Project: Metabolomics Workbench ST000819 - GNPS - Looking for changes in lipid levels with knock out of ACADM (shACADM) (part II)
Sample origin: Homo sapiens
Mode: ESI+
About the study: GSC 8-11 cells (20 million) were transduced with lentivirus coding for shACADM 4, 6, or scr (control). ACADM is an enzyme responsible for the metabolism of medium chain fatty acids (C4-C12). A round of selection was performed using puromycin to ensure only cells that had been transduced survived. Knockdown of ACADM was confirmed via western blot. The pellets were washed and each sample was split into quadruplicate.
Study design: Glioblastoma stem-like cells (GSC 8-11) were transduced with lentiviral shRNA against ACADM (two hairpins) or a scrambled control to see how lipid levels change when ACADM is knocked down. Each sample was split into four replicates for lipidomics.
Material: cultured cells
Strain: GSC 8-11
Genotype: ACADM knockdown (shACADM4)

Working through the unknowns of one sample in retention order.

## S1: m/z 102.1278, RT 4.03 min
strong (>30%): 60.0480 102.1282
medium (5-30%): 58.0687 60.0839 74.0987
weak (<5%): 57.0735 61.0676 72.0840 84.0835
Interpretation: Best ion formula, uncertain: C6H16N+.

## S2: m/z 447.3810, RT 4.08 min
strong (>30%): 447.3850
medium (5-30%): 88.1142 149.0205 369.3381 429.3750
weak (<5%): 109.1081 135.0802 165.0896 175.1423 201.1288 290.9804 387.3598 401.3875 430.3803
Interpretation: C29H51O3+; most likely C29H50O3 as [M+H]+. No structure assigned. Confidence 0.82.
Chance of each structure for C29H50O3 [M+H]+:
- Tocopherylquinone, CC1=C(C)C(=O)C(CCC(C)(O)CCCC(C)CCCC(C)CCCC(C)C)=C(C)C1=O, p=0.32
- CCCCCCCCCCCCCCCCC(C)(O)CCC1=C(C)C(=O)C(C)=C(C)C1=O, p=0.07
- CC1=C(C)C(=O)C(CCC(C)CCCC(C)CCCC(C)CCCC(C)(C)O)=C(C)C1=O, p=0.04
- other, p=0.57
Annotated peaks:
- 135.0802 C9H11O+
- 165.0896 C10H13O2+
- 369.3381 C23H45O3+ (C6H6 lost)
- 387.3598 C27H47O+ (C2H4O2 lost)
- 429.3750 C29H49O2+ (H2O lost)
- 447.3850 C29H51O3+ (precursor)

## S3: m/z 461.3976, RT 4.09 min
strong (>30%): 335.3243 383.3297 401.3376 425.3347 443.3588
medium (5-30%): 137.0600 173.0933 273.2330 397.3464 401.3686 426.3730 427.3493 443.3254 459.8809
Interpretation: Best ion formula, uncertain: C30H53O3+.

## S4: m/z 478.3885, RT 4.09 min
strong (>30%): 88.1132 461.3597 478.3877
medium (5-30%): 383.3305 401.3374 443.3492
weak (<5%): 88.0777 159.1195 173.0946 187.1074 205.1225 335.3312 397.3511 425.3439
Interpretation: Best ion formula, uncertain: C29H52NO4+. Another ion of the same compound would help confirm this.

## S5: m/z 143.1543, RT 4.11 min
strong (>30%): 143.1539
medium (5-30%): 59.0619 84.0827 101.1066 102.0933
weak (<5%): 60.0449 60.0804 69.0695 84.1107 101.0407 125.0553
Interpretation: C8H19N2+; most likely C8H18N2 as [M+H]+. No structure assigned.

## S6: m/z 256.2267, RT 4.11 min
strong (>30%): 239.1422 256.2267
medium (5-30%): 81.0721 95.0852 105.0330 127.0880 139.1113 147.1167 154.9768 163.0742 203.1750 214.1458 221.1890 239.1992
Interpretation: Best ion formula, uncertain: C15H30NO2+.

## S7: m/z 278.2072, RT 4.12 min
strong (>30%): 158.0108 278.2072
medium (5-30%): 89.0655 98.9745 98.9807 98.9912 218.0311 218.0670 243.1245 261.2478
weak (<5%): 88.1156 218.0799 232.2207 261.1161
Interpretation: Best ion formula, uncertain: C15H29NNaO2+. Another ion of the same compound would help confirm this. Some main peaks are unassigned, so the spectrum may be mixed.

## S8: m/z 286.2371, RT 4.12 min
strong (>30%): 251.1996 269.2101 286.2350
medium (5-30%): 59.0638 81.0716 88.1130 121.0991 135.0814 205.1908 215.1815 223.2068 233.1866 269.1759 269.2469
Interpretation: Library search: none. Ranked ion formulas (unconfirmed): C16H32NO3+, score 0.91. Top candidate: [M+H]+ of C16H31NO3. Assuming C16H32NO3+: main product ions: 269.2101 C16H29O3+, 251.1996 C16H27O2+, 223.2068 C15H27O+, 88.1130 C5H14N+. Neutral losses: NH3 to 269.2101, H2O + NH3 to 251.1996.

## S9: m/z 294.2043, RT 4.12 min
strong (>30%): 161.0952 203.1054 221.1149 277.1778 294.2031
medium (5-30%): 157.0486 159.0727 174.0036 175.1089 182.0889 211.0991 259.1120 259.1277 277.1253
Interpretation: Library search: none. No confident formula. Neutral losses: NH3 to 277.1778.

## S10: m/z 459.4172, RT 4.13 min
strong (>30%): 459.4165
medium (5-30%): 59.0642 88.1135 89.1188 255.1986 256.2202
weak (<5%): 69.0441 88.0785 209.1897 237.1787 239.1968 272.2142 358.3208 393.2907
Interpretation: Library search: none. No confident formula. Low-mass fragments fit 69.0441 C3H5N2+.

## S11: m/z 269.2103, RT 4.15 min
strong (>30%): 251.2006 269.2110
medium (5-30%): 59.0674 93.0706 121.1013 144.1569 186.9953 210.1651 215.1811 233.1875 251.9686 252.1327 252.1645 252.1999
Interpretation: Ion formula C16H29O3+; adduct and structure open.

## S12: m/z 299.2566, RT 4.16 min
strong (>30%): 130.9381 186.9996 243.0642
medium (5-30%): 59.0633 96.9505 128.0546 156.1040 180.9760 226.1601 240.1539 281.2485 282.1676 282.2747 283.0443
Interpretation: Best ion formula, uncertain: C18H35O3+. The call may need more than this one scan. Some main peaks are unassigned, so the spectrum may be mixed.

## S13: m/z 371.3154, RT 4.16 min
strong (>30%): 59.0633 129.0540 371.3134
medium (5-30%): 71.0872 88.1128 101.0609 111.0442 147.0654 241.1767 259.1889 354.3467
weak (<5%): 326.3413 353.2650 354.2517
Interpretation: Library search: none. No confident formula. Low-mass fragments fit 88.1128 C5H14N+.

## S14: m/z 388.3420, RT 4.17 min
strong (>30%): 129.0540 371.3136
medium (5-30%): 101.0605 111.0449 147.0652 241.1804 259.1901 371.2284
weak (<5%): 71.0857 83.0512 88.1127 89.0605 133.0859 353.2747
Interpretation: Likely Di(2-ethylhexyl) adipate, CCCCC(CC)COC(=O)CCCCC(=O)OCC(CC)CCCC (C22H42O4, [M+NH4]+). Likely class: Fatty Acyls. Confidence 0.84.
Chance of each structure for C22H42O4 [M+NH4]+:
- Di(2-ethylhexyl) adipate, CCCCC(CC)COC(=O)CCCCC(=O)OCC(CC)CCCC, p=0.84
- Dioctyl adipate, CCCCCCCCOC(=O)CCCCC(=O)OCCCCCCCC, p=0.07
- other, p=0.09
Annotated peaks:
- 101.0605 C5H9O2+
- 111.0449 C6H7O2+
- 129.0540 C6H9O3+
- 147.0652 C6H11O4+
- 259.1901 C14H27O4+ (piece *OC(=O)CCCCC(=O)OCC(CC)CCCC)
- 371.3136 C22H43O4+ (NH3 lost)

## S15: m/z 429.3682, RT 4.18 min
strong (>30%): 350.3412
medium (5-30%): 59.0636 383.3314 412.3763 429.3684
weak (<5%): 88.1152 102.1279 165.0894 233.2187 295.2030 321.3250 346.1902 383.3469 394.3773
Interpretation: Best ion formula, uncertain: C29H49O2+. This scan alone may not settle the call.
